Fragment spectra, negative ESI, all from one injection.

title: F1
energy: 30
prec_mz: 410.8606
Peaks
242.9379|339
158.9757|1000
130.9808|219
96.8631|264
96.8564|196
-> Reads as inorganic or metal-containing ion.

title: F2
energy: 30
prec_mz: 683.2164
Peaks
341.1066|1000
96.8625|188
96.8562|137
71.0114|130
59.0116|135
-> Ion formula probably C31H39O17-.
Fragment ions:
341.1066: C12H21O11-

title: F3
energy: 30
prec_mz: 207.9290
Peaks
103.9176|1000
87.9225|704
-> Reads as inorganic or metal-containing ion. This scan alone may not settle the call.

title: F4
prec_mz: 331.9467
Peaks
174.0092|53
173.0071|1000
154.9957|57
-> Reads as inorganic or metal-containing ion. This scan alone may not settle the call.

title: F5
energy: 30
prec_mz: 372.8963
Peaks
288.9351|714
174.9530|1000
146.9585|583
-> Reads as inorganic or metal-containing ion. This scan alone may not settle the call.

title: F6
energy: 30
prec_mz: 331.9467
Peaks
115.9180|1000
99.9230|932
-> Reads as inorganic or metal-containing ion. This scan alone may not settle the call.

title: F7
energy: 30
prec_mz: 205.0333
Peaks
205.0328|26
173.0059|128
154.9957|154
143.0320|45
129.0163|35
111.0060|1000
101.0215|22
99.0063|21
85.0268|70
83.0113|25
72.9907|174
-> Losses from the precursor: CH4O to 173.0059, C5H8O4 to 72.9907.

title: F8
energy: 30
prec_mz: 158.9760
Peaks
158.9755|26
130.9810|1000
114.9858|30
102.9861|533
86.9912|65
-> Likely magnesium adduct ion: MgC3H3O6-.

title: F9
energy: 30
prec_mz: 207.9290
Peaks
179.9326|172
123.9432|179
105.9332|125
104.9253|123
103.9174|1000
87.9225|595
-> Reads as inorganic or metal-containing ion.

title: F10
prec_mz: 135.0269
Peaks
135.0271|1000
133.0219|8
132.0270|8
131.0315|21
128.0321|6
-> Likely salt cluster ion: C2H8O5Na-. This scan alone may not settle the call.

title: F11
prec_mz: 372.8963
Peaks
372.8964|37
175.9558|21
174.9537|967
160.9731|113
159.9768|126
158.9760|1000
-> Reads as inorganic or metal-containing ion.

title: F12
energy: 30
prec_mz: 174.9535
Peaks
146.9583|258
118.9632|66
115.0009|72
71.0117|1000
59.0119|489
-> Reads as inorganic or metal-containing ion. This scan alone may not settle the call.

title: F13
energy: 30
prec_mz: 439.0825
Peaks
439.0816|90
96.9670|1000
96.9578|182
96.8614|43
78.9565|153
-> Reads as inorganic or metal-containing ion. This scan alone may not settle the call.

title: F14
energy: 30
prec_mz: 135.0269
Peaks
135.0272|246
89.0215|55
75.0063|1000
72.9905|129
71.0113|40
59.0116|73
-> Likely salt cluster ion: C2H8O5Na-. This scan alone may not settle the call.

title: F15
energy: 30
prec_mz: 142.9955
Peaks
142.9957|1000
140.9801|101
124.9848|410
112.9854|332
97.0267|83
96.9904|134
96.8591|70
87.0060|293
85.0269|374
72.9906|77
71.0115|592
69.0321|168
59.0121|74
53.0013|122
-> Reads as inorganic or metal-containing ion. This scan alone may not settle the call.

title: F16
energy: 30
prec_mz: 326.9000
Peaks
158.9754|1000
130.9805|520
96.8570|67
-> Reads as inorganic or metal-containing ion.

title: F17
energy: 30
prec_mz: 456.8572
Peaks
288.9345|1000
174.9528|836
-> Reads as inorganic or metal-containing ion. This scan alone may not settle the call.

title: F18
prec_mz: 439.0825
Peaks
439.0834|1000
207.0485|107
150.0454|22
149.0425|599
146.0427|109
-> Reads as inorganic or metal-containing ion. This scan alone may not settle the call.

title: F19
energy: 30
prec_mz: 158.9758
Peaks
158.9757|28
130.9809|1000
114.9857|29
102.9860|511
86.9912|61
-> Likely magnesium adduct ion: MgC3H3O6-.

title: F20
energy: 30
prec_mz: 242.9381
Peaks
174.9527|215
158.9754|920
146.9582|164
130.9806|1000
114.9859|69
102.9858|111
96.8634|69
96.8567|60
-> Reads as inorganic or metal-containing ion.

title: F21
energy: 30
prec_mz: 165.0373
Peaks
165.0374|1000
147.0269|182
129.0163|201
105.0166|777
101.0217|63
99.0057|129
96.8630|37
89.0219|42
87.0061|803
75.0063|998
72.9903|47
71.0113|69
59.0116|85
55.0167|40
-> Losses from the precursor: H2O to 147.0269, 2 H2O to 129.0163, C2H4O2 to 105.0166.

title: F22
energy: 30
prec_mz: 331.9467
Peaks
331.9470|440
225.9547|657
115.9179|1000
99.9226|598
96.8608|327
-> Reads as inorganic or metal-containing ion.

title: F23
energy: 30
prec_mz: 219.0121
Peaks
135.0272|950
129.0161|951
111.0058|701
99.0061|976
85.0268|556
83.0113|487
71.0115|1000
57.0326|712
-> Ion formula probably C7H7O8-. This spectrum alone may not be enough to confirm it. Some main peaks are unassigned, so the spectrum may be mixed.

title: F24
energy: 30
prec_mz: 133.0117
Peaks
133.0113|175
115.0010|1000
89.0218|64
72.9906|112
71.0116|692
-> Losses from the precursor: H2O to 115.0010, C2H4O2 to 72.9906.

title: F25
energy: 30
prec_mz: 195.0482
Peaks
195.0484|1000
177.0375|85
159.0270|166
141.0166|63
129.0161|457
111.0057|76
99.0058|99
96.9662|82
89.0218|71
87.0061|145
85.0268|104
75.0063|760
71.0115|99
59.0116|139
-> Losses from the precursor: H2O to 177.0375, 2 H2O to 159.0270.

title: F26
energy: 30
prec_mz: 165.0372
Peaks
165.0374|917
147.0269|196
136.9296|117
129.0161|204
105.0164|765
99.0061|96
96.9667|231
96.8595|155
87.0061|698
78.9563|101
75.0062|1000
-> Losses from the precursor: 2 H2O to 129.0161, C2H4O2 to 105.0164.

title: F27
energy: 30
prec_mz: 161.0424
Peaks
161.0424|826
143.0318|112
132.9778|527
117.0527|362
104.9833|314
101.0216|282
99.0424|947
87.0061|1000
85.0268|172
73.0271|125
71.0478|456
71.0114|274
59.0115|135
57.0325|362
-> Losses from the precursor: H2O to 143.0318, CO2 to 117.0527, C2H4O2 to 101.0216.

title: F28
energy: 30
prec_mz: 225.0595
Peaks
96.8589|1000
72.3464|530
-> Ion formula C7H13O8-; adduct and structure open. This scan alone may not settle the call. Some main peaks are unassigned, so the spectrum may be mixed.

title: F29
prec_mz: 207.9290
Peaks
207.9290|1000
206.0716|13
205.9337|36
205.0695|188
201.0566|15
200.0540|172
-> Reads as inorganic or metal-containing ion. This scan alone may not settle the call.
